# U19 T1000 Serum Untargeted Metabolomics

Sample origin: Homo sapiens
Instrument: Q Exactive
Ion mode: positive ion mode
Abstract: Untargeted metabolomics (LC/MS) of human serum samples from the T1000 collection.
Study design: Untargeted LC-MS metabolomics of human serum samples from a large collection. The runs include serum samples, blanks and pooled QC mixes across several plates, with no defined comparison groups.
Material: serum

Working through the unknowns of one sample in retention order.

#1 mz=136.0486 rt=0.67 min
Very strong (above 50% of base peak) | 59.0497 [C3H7O+ loss of CN3Na]
Strong (20-50%) | 91.0544
Medium (5-20%) | 95.0495,119.0167,136.0486 [precursor]
Weak (below 5%) | 55.9981,73.0650,101.9737,106.0372 [C3H5N3Na+ loss of CH2O]
Interpretation: Ion formula probably C4H7N3NaO+. This ion alone may not settle the call.

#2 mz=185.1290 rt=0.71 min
Very strong (above 50% of base peak) | 126.0917 [C7H12NO+ loss of C2H5NO]
Strong (20-50%) | 125.1077 [C7H13N2+ loss of C2H4O2],185.1290 [precursor]
Medium (5-20%) | 84.9599,98.0602 [C5H8NO+ loss of C4H9NO],100.0758 [C5H10NO+ loss of C4H7NO],127.0950,143.1183 [C7H15N2O+ loss of C2H2O]
Weak (below 5%) | 114.9566,117.9800
Interpretation: [M+H]+ of C9H16N2O2; best candidate, uncertain: N-[3-(2-oxopyrrolidin-1-yl)propyl]acetamide, CC(=O)NCCCN1CCCC1=O.
Ranked candidates for C9H16N2O2 [M+H]+: N-[3-(2-oxopyrrolidin-1-yl)propyl]acetamide, CC(=O)NCCCN1CCCC1=O: 51%; something else: 49%

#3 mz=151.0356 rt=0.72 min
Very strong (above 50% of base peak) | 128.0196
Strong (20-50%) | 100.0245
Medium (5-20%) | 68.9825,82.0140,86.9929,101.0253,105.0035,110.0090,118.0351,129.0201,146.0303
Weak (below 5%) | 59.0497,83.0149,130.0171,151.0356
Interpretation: Likely magnesium adduct ion: MgC5H7N2O2+.

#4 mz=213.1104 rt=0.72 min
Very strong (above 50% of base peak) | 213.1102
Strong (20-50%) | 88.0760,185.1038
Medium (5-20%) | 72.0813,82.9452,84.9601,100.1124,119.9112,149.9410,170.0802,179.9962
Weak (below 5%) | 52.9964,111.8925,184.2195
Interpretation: Low-mass fragments fit 88.0760 C4H10NO+, 72.0813 C4H10N+.

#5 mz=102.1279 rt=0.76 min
Very strong (above 50% of base peak) | 102.1280 [precursor]
Medium (5-20%) | 57.0704 [C4H9+ loss of C2H7N],74.0968 [C4H12N+ loss of C2H4]
Weak (below 5%) | 56.0500,56.9653,57.0340,58.0657 [C3H8N+ loss of C3H8],58.0738,60.0449,60.0562,67.0546,72.0811 [C4H10N+ loss of C2H6],73.0525,79.0181,84.0810,84.9599,85.0286,85.0650
Interpretation: [M+H]+ of C6H15N; best candidate, uncertain: Triethylamine, CCN(CC)CC. Likely class: Organonitrogen compounds.
Ranked candidates for C6H15N [M+H]+: Triethylamine, CCN(CC)CC: 70%; N,N-dimethylbutylamine, CCCCN(C)C: 3%; something else: 27%

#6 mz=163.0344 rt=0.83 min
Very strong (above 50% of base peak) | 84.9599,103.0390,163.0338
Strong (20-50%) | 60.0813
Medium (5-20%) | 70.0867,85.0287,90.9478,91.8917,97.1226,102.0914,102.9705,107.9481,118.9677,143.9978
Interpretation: Low-mass fragments fit 85.0287 C4H5O2+.

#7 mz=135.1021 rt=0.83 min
Very strong (above 50% of base peak) | 73.0651 [C4H9O+ (*CCOCC)]
Medium (5-20%) | 55.9350,72.0811,89.0600 [C4H9O2+ loss of C2H6O],90.9480,91.0543,106.9653
Interpretation: [M+H]+ of C6H14O3, probably 2-(2-Ethoxyethoxy)ethanol, CCOCCOCCO. Likely class: Organooxygen compounds.
Ranked candidates for C6H14O3 [M+H]+: 2-(2-Ethoxyethoxy)ethanol, CCOCCOCCO: 81%; something else: 19%

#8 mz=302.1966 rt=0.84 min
Very strong (above 50% of base peak) | 102.0915 [C5H12NO+],302.1966 [precursor]
Strong (20-50%) | 123.1172 [C9H15+ loss of C6H13NO5]
Medium (5-20%) | 62.0606 [C2H8NO+],73.1074,124.1206,287.3499
Weak (below 5%) | 57.0475,80.9482,88.9510,103.1320,151.8835
Interpretation: [M+H]+ of C15H27NO5; best candidate, uncertain: CC1(C)CC(OC(=O)CCC(=O)O)CC(C)(C)N1CCO.
Ranked candidates for C15H27NO5 [M+H]+: CC1(C)CC(OC(=O)CCC(=O)O)CC(C)(C)N1CCO: 70%; something else: 30%
